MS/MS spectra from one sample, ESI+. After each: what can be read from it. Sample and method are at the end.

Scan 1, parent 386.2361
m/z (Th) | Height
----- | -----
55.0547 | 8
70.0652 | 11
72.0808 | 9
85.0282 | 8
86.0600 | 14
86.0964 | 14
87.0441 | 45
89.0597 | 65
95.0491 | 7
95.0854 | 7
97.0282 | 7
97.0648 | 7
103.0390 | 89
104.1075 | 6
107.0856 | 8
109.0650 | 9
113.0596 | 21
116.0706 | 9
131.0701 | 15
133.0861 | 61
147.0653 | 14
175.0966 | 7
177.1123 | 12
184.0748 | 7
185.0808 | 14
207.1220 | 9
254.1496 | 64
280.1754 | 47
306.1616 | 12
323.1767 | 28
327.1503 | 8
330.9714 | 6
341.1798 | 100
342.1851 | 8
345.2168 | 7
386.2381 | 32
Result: Small ions: 147.0653 C6H11O4+, 133.0861 C6H13O3+, 131.0701 C6H11O3+, 116.0706 C5H10NO2+, 113.0596 C6H9O2+, 109.0650 C7H9O+, 107.0856 C8H11+, 104.1075 C5H14NO+, 103.0390 C4H7O3+, 97.0648 C6H9O+, 97.0282 C5H5O2+, 95.0854 C7H11+, 95.0491 C6H7O+, 89.0597 C4H9O2+, 87.0441 C4H7O2+, 86.0964 C5H12N+, 86.0600 C4H8NO+, 85.0282 C4H5O2+, 72.0808 C4H10N+, 70.0652 C4H8N+, 55.0547 C4H7+. Formula: undetermined. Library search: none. It comes off at 63 s.

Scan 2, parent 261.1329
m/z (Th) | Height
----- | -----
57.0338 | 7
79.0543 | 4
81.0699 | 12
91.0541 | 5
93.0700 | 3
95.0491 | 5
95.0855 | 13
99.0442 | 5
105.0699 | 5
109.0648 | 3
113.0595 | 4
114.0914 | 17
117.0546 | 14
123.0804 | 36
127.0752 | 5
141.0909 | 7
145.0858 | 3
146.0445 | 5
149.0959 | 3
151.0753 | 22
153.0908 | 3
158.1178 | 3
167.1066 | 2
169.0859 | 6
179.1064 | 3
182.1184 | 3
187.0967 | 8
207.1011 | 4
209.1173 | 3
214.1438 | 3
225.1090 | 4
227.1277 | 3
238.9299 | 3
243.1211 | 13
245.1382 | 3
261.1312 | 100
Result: Precursor loses C6H12O6 to 81.0699. Small ions: 169.0859 C9H13O3+, 167.1066 C10H15O2+, 158.1178 C8H16NO2+, 145.0858 C7H13O3+, 141.0909 C8H13O2+, 127.0752 C7H11O2+, 123.0804 C8H11O+, 117.0546 C5H9O3+, 114.0914 C6H12NO+, 113.0595 C6H9O2+, 109.0648 C7H9O+, 99.0442 C5H7O2+, 95.0855 C7H11+, 95.0491 C6H7O+, 93.0700 C7H9+, 81.0699 C6H9+, 79.0543 C6H7+, 57.0338 C3H5O+. Formula: undetermined. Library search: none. It comes off at 141 s.

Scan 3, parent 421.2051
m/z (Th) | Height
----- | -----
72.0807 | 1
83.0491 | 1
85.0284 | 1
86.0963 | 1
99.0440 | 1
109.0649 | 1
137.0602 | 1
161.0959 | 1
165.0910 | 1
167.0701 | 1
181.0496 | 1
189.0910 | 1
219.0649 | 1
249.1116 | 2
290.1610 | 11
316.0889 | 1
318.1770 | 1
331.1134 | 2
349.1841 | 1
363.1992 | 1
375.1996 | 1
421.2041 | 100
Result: Ion formula probably C17H34NaO10+. This ion alone may not settle the call. It comes off at 179 s.

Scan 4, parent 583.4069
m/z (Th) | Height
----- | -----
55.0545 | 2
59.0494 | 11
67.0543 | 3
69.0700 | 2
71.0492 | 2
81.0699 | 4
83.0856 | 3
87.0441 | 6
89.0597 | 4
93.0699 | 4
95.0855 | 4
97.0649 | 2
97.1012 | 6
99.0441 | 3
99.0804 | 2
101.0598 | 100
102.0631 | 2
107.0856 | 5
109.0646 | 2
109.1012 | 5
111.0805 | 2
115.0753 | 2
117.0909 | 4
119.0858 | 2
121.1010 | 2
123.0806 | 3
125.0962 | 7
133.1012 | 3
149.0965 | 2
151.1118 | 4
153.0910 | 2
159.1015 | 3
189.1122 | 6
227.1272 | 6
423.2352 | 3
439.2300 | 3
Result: Ion formula probably C29H59O11+. This ion alone may not settle the call. (p = 0.58). It comes off at 362 s.
Peak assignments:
m/z 59.0494 C3H7O+
m/z 81.0699 C6H9+
m/z 87.0441 C4H7O2+
m/z 95.0855 C7H11+
m/z 97.1012 C7H13+
m/z 101.0598 C5H9O2+
m/z 107.0856 C8H11+
m/z 109.1012 C8H13+
m/z 125.0962 C8H13O+
m/z 189.1122 C9H17O4+
m/z 227.1272 C12H19O4+

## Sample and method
Acquired on: Q Exactive
Study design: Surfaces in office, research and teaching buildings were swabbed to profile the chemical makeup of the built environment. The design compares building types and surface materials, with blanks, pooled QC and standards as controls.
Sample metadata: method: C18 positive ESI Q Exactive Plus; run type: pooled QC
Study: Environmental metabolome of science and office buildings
Keywords: built environment
Repository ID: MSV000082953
